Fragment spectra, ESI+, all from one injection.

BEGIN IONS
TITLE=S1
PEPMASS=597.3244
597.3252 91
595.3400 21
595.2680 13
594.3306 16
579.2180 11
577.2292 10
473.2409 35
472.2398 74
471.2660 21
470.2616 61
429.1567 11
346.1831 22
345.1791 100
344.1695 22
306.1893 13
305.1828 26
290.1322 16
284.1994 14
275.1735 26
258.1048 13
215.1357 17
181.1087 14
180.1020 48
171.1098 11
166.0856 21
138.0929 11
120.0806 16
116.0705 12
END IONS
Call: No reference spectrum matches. No confident formula. Fragments with one fitting formula: 120.0806 C8H10N+, 116.0705 C5H10NO2+. Often a marker: 120.0806 (phenylalanine immonium); isomers are possible. tR 4.5 min.

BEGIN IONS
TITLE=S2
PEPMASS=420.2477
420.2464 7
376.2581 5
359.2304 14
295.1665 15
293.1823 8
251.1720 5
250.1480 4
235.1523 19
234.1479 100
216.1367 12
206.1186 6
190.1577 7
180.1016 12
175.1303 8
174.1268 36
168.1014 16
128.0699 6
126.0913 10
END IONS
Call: Best ion formula, uncertain: C22H34N3O5+. tR 4.8 min.
Peak formulas, by exact mass: 126.0913 C7H12NO+; 128.0699 C6H10NO2+; 168.1014 C9H14NO2+; 174.1268 C12H16N+; 180.1016 C10H14NO2+; 190.1577 C13H20N+; 206.1186 C12H16NO2+; 216.1367 C14H18NO+; 234.1479 C14H20NO2+; 295.1665 C15H23N2O4+; 359.2304 C21H31N2O3+; 376.2581 C21H34N3O3+

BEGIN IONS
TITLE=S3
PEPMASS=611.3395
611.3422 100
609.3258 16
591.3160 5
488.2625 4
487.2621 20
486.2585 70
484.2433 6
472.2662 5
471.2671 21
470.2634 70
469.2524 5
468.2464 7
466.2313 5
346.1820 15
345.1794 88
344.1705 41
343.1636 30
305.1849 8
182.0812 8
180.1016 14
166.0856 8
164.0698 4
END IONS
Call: Ion C33H47N4O7+, likely [M+H]+ of C33H46N4O7; structure open. A better scan would help confirm this. tR 4.6 min.
Peak formulas, by exact mass: 164.0698 C9H10NO2+; 166.0856 C9H12NO2+; 180.1016 C10H14NO2+; 182.0812 C9H12NO3+; 305.1849 C17H25N2O3+; 343.1636 C19H23N2O4+; 344.1705 C16H26NO7+; 345.1794 C19H25N2O4+; 466.2313 C26H32N3O5+; 468.2464 C26H34N3O5+; 470.2634 C26H36N3O5+; 484.2433 C26H34N3O6+; 486.2585 C26H36N3O6+; 611.3422 precursor

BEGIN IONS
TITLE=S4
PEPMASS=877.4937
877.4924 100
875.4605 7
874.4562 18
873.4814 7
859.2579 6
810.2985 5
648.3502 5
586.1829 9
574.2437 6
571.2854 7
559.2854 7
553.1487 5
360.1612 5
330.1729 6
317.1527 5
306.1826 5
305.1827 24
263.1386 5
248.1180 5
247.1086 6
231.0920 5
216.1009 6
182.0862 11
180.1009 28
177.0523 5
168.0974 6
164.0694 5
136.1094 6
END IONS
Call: Best ion formula, uncertain: C38H78NaO20+. Another ion of the same compound would help confirm this. tR 4.5 min.

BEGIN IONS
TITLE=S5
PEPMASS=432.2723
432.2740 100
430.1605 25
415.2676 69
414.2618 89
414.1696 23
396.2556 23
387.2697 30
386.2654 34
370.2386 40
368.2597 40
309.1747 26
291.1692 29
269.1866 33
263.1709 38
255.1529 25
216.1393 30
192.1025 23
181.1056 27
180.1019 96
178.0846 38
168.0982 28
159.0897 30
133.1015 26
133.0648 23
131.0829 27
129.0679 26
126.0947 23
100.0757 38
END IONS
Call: Best ion formula, uncertain: C25H38NO5+. tR 5.0 min.

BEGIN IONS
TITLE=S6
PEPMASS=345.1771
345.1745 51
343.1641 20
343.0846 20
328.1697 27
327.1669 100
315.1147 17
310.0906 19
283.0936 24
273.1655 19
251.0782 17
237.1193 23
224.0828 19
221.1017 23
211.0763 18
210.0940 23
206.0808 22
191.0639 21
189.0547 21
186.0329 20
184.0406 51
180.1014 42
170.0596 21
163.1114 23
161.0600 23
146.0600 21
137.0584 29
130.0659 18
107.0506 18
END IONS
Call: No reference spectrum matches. No confident formula. Precursor loses H2O to 327.1669. Fragments with one fitting formula: 130.0659 C9H8N+. Often a marker: 130.0659 (indole methylene); isomers are possible. tR 4.6 min.

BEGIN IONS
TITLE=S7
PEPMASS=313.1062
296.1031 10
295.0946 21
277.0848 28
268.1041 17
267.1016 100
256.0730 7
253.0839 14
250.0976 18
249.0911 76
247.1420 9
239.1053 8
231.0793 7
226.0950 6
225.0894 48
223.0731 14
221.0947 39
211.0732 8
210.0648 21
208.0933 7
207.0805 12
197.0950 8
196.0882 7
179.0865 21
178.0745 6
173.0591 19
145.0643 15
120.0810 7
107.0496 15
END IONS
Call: Ion C18H17O5+, likely [M+H]+ of C18H16O5; structure open. tR 4.6 min.
Peak formulas, by exact mass: 107.0496 C7H7O+; 145.0643 C10H9O+; 173.0591 C11H9O2+; 179.0865 C14H11+; 197.0950 C14H13O+; 207.0805 C15H11O+; 221.0947 C16H13O+; 225.0894 C15H13O2+; 231.0793 C17H11O+; 239.1053 C16H15O2+; 249.0911 C17H13O2+; 250.0976 C17H14O2+•; 253.0839 C16H13O3+; 267.1016 C17H15O3+; 277.0848 C18H13O3+; 295.0946 C18H15O4+

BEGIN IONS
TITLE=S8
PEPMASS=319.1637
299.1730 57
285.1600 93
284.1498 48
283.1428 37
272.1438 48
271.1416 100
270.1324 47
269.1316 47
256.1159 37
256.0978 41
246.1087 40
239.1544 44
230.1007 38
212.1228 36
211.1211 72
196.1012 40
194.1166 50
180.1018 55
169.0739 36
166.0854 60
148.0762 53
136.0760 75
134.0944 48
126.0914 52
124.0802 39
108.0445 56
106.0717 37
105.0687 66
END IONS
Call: Best ion formula, uncertain: C17H23N2O4+. A better scan would help confirm this. tR 4.8 min.
Peak formulas, by exact mass: 105.0687 C8H9+; 108.0445 C6H6NO+; 126.0914 C7H12NO+; 136.0760 C8H10NO+; 148.0762 C9H10NO+; 166.0854 C9H12NO2+; 169.0739 C8H11NO3+•; 180.1018 C10H14NO2+; 194.1166 C11H16NO2+; 211.1211 C14H15N2+; 239.1544 C16H19N2+; 256.0978 C15H14NO3+; 283.1428 C17H19N2O2+; 284.1498 C17H20N2O2+•

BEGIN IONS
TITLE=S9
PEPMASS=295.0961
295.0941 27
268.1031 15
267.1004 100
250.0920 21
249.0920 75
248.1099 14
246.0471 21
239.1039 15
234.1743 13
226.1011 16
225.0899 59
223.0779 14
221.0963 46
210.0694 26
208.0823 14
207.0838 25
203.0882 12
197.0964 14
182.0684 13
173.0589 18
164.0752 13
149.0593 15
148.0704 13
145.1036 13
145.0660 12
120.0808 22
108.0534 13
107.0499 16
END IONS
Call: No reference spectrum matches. No confident formula. Precursor loses CO to 267.1004, CH2O2 to 249.0920, C2H2O3 to 221.0963. Fragments with one fitting formula: 120.0808 C8H10N+, 107.0499 C7H7O+. Often a marker: 120.0808 (phenylalanine immonium); isomers are possible. tR 4.6 min.

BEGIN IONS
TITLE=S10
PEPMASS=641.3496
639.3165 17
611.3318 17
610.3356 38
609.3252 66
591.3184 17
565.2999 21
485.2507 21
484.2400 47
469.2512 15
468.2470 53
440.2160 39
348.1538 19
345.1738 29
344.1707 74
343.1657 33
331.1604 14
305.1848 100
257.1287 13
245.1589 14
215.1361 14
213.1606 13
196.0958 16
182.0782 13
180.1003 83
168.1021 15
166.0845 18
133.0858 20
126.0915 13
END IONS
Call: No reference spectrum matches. No confident formula. Precursor loses CH4O to 609.3252. tR 4.7 min.

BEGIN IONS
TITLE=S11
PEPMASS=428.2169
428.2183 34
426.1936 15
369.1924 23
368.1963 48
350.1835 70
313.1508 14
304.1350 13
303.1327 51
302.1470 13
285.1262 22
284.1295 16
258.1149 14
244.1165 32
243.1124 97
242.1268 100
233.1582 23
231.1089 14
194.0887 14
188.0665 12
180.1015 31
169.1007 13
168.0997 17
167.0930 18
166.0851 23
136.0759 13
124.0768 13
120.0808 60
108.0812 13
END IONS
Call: Ion C23H30N3O5+, likely [M+H]+ of C23H29N3O5; structure open. A better scan would help confirm this. tR 4.7 min.
Peak formulas, by exact mass: 108.0812 C7H10N+; 120.0808 C8H10N+; 136.0759 C8H10NO+; 166.0851 C9H12NO2+; 167.0930 C9H13NO2+•; 169.1007 C13H13+; 180.1015 C10H14NO2+; 188.0665 C6H10N3O4+; 242.1268 C14H16N3O+; 243.1124 C14H15N2O2+; 284.1295 C17H18NO3+; 285.1262 C21H17O+; 303.1327 C16H19N2O4+; 368.1963 C21H26N3O3+; 369.1924 C22H27NO4+•; 428.2183 precursor

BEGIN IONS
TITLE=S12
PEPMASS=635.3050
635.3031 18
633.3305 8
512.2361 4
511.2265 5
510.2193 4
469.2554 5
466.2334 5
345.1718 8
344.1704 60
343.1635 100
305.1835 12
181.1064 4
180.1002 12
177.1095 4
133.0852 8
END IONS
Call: Best ion formula, uncertain: C34H43N4O8+. The call may need more than this one scan. tR 4.7 min.
Peak formulas, by exact mass: 343.1635 C19H23N2O4+; 344.1704 C16H26NO7+; 466.2334 C26H32N3O5+; 510.2193 C27H32N3O7+; 512.2361 C27H34N3O7+; 635.3031 precursor

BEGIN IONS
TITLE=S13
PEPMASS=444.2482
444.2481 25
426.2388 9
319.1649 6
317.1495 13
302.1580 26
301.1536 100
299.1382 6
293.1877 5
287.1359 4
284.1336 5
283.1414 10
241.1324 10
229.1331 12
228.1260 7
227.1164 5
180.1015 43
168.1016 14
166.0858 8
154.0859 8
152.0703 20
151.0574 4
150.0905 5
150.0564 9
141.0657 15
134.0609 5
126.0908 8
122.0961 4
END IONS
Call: Ion C24H34N3O5+, likely [M+H]+ of C24H33N3O5; structure open. Likely class: Tetrapyrroles and derivatives. tR 4.5 min.
Peak formulas, by exact mass: 122.0961 C8H12N+; 126.0908 C7H12NO+; 134.0609 C8H8NO+; 141.0657 C6H9N2O2+; 150.0905 C9H12NO+; 152.0703 C8H10NO2+; 154.0859 C8H12NO2+; 166.0858 C9H12NO2+; 168.1016 C9H14NO2+; 180.1015 C10H14NO2+; 227.1164 C14H15N2O+; 229.1331 C14H17N2O+; 241.1324 C15H17N2O+; 283.1414 C14H21NO5+•; 299.1382 C17H19N2O3+; 301.1536 C17H21N2O3+; 317.1495 C17H21N2O4+; 319.1649 C17H23N2O4+; 426.2388 C24H32N3O4+; 444.2481 precursor

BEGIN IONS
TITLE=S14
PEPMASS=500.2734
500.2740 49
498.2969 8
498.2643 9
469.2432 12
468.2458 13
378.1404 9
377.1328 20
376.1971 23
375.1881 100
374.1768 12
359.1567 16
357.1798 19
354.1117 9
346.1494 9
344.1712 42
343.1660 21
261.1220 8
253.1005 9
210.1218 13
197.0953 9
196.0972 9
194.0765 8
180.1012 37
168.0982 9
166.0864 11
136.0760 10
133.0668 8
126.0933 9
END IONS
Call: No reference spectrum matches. No confident formula. Precursor loses CH4O to 468.2458. Fragments with one fitting formula: 136.0760 C8H10NO+. tR 4.9 min.

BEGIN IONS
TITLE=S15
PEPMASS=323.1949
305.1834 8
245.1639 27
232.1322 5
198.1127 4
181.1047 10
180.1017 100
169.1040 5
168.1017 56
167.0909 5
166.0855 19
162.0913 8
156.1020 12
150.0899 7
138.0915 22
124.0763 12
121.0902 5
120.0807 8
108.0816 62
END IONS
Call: Best ion formula, uncertain: C17H27N2O4+. tR 4.5 min.
Peak formulas, by exact mass: 108.0816 C7H10N+; 120.0807 C8H10N+; 124.0763 C7H10NO+; 138.0915 C8H12NO+; 156.1020 C8H14NO2+; 162.0913 C10H12NO+; 166.0855 C9H12NO2+; 168.1017 C9H14NO2+; 180.1017 C10H14NO2+; 198.1127 C10H16NO3+; 232.1322 C14H18NO2+; 245.1639 C15H21N2O+; 305.1834 C17H25N2O3+

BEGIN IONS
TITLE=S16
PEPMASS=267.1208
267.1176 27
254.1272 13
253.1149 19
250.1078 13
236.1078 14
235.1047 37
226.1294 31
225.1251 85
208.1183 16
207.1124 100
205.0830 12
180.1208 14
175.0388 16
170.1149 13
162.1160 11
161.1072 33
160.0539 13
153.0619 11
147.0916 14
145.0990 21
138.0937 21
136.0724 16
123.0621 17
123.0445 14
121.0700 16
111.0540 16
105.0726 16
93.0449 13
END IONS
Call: Best ion formula, uncertain: C14H19O5+. A better scan would help confirm this. Much of the strong signal is not assigned to this ion. tR 4.7 min.

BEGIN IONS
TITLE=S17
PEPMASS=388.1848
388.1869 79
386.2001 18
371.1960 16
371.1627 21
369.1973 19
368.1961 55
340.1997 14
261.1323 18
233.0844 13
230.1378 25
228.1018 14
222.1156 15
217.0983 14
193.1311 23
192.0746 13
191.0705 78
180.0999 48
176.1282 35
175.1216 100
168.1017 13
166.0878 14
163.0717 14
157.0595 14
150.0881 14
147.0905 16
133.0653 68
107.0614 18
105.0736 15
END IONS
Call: Best ion formula, uncertain: C20H26N3O5+. A better scan would help confirm this. tR 4.5 min.
Peak formulas, by exact mass: 133.0653 C9H9O+; 147.0905 C9H11N2+; 157.0595 C6H9N2O3+; 163.0717 C5H11N2O4+; 168.1017 C9H14NO2+; 175.1216 C11H15N2+; 176.1282 C8H18NO3+; 191.0705 C11H11O3+; 217.0983 C12H13N2O2+; 222.1156 C15H14N2+•; 228.1018 C14H14NO2+; 230.1378 C11H20NO4+; 388.1869 precursor

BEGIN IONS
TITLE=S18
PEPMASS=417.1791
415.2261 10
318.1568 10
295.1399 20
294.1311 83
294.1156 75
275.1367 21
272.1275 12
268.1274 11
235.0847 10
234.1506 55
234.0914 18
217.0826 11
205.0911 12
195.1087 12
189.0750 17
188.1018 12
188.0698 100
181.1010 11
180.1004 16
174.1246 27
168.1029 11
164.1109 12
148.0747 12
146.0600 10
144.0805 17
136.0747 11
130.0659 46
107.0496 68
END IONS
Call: Ion C25H25N2O4+, likely [M+H]+ of C25H24N2O4; structure open. A better scan would help confirm this. tR 4.9 min.
Peak formulas, by exact mass: 107.0496 C7H7O+; 130.0659 C9H8N+; 136.0747 C8H10NO+; 144.0805 C10H10N+; 146.0600 C9H8NO+; 148.0747 C9H10NO+; 180.1004 C10H14NO2+; 181.1010 C14H13+; 188.0698 C11H10NO2+; 234.0914 C16H12NO+; 235.0847 C15H11N2O+; 272.1275 C16H18NO3+; 275.1367 C15H19N2O3+; 294.1156 C21H14N2+•

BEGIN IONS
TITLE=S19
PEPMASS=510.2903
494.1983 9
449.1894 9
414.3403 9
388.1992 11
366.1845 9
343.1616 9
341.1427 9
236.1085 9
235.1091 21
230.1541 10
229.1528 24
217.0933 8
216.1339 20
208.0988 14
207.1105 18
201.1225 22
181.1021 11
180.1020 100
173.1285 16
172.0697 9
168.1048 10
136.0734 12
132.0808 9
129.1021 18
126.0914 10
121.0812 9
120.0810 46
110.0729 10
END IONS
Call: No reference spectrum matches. No confident formula. Fragments with one fitting formula: 132.0808 C9H10N+, 120.0810 C8H10N+. Often a marker: 120.0810 (phenylalanine immonium); isomers are possible. tR 4.7 min.

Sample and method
Organism: Homo sapiens
Acquired on: maXis
Sample: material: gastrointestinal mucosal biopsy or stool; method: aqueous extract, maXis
Project: Human dataset
Accession: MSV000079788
